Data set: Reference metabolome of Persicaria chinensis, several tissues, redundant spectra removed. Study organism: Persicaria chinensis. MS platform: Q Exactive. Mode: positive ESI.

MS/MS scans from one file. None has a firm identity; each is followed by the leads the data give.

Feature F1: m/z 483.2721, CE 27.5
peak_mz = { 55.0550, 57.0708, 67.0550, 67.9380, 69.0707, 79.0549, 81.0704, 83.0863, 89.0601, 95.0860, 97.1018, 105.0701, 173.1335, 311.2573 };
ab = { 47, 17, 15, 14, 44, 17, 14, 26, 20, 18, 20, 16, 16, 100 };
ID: The ion is C22H44O9P+. Likely class: Glycerophospholipids.
Peak assignments: 55.0550 = C4H7+; 57.0708 = C4H9+; 67.0550 = C5H7+; 69.0707 = C5H9+; 79.0549 = C6H7+; 81.0704 = C6H9+; 83.0863 = C6H11+; 89.0601 = C4H9O2+; 95.0860 = C7H11+; 97.1018 = C7H13+; 105.0701 = C8H9+; 173.1335 = C13H17+

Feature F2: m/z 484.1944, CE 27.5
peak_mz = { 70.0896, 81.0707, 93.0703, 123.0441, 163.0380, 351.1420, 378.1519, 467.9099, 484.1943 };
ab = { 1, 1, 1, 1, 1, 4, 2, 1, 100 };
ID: Tentative composition C24H31NNaO8+.
Peak assignments: 81.0707 = C6H9+; 93.0703 = C7H9+; 123.0441 = C7H7O2+; 351.1420 = C16H24NaO7+; 378.1519 = C17H25NNaO7+; 484.1943 = C24H31NNaO8+ (precursor)

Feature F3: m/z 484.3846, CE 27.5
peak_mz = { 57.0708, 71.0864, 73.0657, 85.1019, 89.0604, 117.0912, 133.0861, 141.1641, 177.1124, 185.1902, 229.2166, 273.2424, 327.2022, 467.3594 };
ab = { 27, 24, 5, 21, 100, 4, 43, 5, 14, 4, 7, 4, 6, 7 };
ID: Tentatively CCCCCCCCCCOCCOCCOCCOCCOCCOCCOCCO or a related isomer (C24H50O8, [M+NH4]+). Likely class: Organooxygen compounds.
Chance of each structure for C24H50O8 [M+NH4]+: 0.68 CCCCCCCCCCOCCOCCOCCOCCOCCOCCOCCO; 0.32 not listed
Peak assignments: 57.0708 = C4H9+; 71.0864 = C5H11+; 73.0657 = C4H9O+; 85.1019 = C6H13+; 89.0604 = C4H9O2+; 117.0912 = C6H13O2+; 133.0861 = C6H13O3+; 141.1641 = C10H21+; 177.1124 = C8H17O4+; 185.1902 = C12H25O+; 229.2166 = C14H29O2+; 327.2022 = C14H31O8+; 467.3594 = C24H51O8+

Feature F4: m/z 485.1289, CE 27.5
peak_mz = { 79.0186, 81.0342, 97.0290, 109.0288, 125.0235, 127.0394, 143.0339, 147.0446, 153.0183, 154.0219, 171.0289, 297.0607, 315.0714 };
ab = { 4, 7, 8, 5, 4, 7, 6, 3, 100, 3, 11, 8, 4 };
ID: Tentatively COc1cc(O)cc(OC)c1OC1OC(COC(=O)c2cc(O)c(O)c(O)c2)C(O)C(O)C1O or a related isomer (C21H24O13, [M+H]+). Likely class: Organooxygen compounds.
Peak assignments: 79.0186 = C5H3O+; 81.0342 = C5H5O+; 97.0290 = C5H5O2+; 109.0288 = C6H5O2+; 127.0394 = C6H7O3+; 143.0339 = C6H7O4+; 153.0183 = C7H5O4+; 171.0289 = C7H7O5+; 297.0607 = C13H13O8+

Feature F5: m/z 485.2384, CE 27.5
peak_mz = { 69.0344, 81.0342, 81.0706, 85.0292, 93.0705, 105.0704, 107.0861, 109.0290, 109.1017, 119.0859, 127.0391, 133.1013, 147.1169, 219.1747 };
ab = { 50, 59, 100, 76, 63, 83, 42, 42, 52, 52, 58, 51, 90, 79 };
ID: Fragments with one fitting formula: 147.1169 C11H15+, 133.1013 C10H13+, 127.0391 C6H7O3+, 119.0859 C9H11+, 109.1017 C8H13+, 109.0290 C6H5O2+, 107.0861 C8H11+, 105.0704 C8H9+.

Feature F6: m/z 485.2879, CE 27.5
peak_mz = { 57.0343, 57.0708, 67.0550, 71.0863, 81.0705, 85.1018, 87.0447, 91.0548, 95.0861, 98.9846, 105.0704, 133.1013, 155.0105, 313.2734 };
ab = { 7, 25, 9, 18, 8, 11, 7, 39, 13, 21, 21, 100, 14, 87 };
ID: A weak lead: LPG 16:0, C22H45O9P, [M+H]+.
Peak assignments: 57.0343 = C3H5O+; 57.0708 = C4H9+; 67.0550 = C5H7+; 71.0863 = C5H11+; 81.0705 = C6H9+; 85.1018 = C6H13+; 87.0447 = C4H7O2+; 91.0548 = C7H7+; 95.0861 = C7H11+; 98.9846 = H4O4P+; 105.0704 = C8H9+; 133.1013 = C10H13+; 155.0105 = C3H8O5P+; 313.2734 = C19H37O3+

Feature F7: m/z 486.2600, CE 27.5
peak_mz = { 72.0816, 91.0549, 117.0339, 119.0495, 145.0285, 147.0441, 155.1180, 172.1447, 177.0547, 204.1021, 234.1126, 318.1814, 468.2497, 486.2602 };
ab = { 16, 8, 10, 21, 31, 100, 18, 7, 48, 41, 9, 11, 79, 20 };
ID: Ion C26H36N3O6+, likely [M+H]+ of C26H35N3O6; structure open.
Chance of each structure for C26H35N3O6 [M+H]+: 0.10 COc1cc(C(O)CC(=O)NCCCCNCCCNC(=O)C=Cc2ccc(O)cc2)ccc1O (in silico); 0.03 COc1cc(C=CC(=O)N(CCCCN)CCCNC(=O)CC(O)c2ccc(O)cc2)ccc1O (in silico); 0.87 not listed
Peak assignments: 72.0816 = C4H10N+; 91.0549 = C7H7+; 117.0339 = C8H5O+; 119.0495 = C8H7O+; 145.0285 = C9H5O2+; 147.0441 = C9H7O2+; 155.1180 = C8H15N2O+; 172.1447 = C8H18N3O+; 177.0547 = C10H9O3+; 204.1021 = C12H14NO2+; 234.1126 = C13H16NO3+; 318.1814 = C17H24N3O3+; 468.2497 = C26H34N3O5+; 486.2602 = C26H36N3O6+ (precursor)

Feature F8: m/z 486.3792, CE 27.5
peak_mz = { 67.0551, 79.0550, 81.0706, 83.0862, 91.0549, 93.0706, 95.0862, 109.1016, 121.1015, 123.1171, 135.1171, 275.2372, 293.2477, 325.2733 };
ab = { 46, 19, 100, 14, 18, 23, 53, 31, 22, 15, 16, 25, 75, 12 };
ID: Tentative composition C27H52NO6+.
Peak assignments: 67.0551 = C5H7+; 79.0550 = C6H7+; 81.0706 = C6H9+; 83.0862 = C6H11+; 91.0549 = C7H7+; 93.0706 = C7H9+; 95.0862 = C7H11+; 109.1016 = C8H13+; 121.1015 = C9H13+; 123.1171 = C9H15+; 135.1171 = C10H15+; 293.2477 = C19H33O2+; 325.2733 = C20H37O3+

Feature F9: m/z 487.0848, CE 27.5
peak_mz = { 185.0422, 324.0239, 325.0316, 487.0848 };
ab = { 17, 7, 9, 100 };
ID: Tentatively Hyperoside, O=c1c(OC2OC(CO)C(O)C(O)C2O)c(-c2ccc(O)c(O)c2)oc2cc(O)cc(O)c12 or a related isomer (C21H20O12, [M+Na]+). Likely class: Flavonoids.
Chance of each structure for C21H20O12 [M+Na]+: 0.65 Hyperoside, O=c1c(OC2OC(CO)C(O)C(O)C2O)c(-c2ccc(O)c(O)c2)oc2cc(O)cc(O)c12; 0.08 Isoquercitroside, O=c1c(OC2OC(C(O)CO)C(O)C2O)c(-c2ccc(O)c(O)c2)oc2cc(O)cc(O)c12; 0.27 not listed
Peak assignments: 185.0422 = C6H10NaO5+; 324.0239 = C15H9NaO7+•; 325.0316 = C15H10NaO7+; 487.0848 = C21H20NaO12+ (precursor)

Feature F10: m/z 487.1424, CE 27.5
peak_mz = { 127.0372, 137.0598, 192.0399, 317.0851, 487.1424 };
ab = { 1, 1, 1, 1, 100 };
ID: Tentatively COc1cc(OC2OC(COC3OCC(O)(CO)C3O)C(O)C(O)C2O)cc(OC)c1O or a related isomer (C19H28O13, [M+Na]+).
Chance of each structure for C19H28O13 [M+Na]+: 0.14 COc1cc(OC2OC(COC3OCC(O)(CO)C3O)C(O)C(O)C2O)cc(OC)c1O; 0.10 COc1cc(OC2OC(COC3COC(O)(CO)C3O)C(O)C(O)C2O)cc(OC)c1O; 0.08 COc1cc(OC2OC(COC3OCC(O)(CO)C3O)C(O)C(O)C2O)cc(O)c1OC; 0.68 not listed
Peak assignments: 127.0372 = C4H8NaO3+; 137.0598 = C8H9O2+; 192.0399 = C8H9NaO4+•; 317.0851 = C11H18NaO9+; 487.1424 = C19H28NaO13+ (precursor)

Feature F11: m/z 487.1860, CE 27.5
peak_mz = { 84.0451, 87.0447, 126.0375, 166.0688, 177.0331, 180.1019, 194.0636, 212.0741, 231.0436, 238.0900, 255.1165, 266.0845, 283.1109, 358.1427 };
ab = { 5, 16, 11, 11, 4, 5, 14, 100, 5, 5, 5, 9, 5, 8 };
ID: Ion C20H31N4O8S+, likely [M+H]+ of C20H30N4O8S; structure open. Likely class: Carboxylic acids and derivatives.
Peak assignments: 84.0451 = C4H6NO+; 87.0447 = C4H7O2+; 126.0375 = C6H8NS+; 166.0688 = C9H12NS+; 180.1019 = C10H14NO2+; 194.0636 = C10H12NOS+; 212.0741 = C10H14NO2S+; 238.0900 = C12H16NO2S+; 266.0845 = C13H16NO3S+; 283.1109 = C13H19N2O3S+; 358.1427 = C15H24N3O5S+

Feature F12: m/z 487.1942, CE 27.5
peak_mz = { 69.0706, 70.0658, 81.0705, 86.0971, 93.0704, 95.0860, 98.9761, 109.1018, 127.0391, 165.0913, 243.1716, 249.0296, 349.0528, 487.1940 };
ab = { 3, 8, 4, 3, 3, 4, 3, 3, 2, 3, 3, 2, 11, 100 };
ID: Fragments with one fitting formula: 165.0913 C10H13O2+, 127.0391 C6H7O3+, 109.1018 C8H13+, 95.0860 C7H11+, 93.0704 C7H9+.

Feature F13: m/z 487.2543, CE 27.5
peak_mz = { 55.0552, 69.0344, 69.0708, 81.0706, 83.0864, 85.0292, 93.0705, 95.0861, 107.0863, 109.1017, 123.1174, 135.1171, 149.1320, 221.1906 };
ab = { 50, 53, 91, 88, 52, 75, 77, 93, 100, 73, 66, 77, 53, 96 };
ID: Tentative composition C24H39O10+.
Peak assignments: 55.0552 = C4H7+; 69.0344 = C4H5O+; 69.0708 = C5H9+; 81.0706 = C6H9+; 83.0864 = C6H11+; 85.0292 = C4H5O2+; 93.0705 = C7H9+; 95.0861 = C7H11+; 107.0863 = C8H11+; 109.1017 = C8H13+; 123.1174 = C9H15+; 135.1171 = C10H15+; 149.1320 = C11H17+; 221.1906 = C15H25O+

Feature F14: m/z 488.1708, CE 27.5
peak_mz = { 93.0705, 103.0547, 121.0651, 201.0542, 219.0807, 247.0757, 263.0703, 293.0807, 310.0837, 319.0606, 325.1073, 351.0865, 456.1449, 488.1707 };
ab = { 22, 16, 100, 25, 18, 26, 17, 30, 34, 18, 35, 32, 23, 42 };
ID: Ion C28H26NO7+, likely [M+H]+ of C28H25NO7; structure open.
Peak assignments: 93.0705 = C7H9+; 103.0547 = C8H7+; 121.0651 = C8H9O+; 201.0542 = C12H9O3+; 219.0807 = C16H11O+; 247.0757 = C17H11O2+; 263.0703 = C17H11O3+; 293.0807 = C18H13O4+; 310.0837 = C18H14O5+•; 319.0606 = C19H11O5+; 325.1073 = C19H17O5+; 351.0865 = C20H15O6+; 456.1449 = C27H22NO6+; 488.1707 = C28H26NO7+ (precursor)

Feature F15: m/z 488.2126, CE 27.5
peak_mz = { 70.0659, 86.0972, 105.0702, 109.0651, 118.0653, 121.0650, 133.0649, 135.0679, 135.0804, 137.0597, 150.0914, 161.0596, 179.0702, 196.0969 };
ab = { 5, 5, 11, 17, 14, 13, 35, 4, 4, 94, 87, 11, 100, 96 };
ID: Tentative composition C22H34NO11+.
Peak assignments: 70.0659 = C4H8N+; 86.0972 = C5H12N+; 105.0702 = C8H9+; 109.0651 = C7H9O+; 118.0653 = C8H8N+; 121.0650 = C8H9O+; 133.0649 = C9H9O+; 135.0804 = C9H11O+; 137.0597 = C8H9O2+; 150.0914 = C9H12NO+; 161.0596 = C10H9O2+; 179.0702 = C10H11O3+; 196.0969 = C10H14NO3+
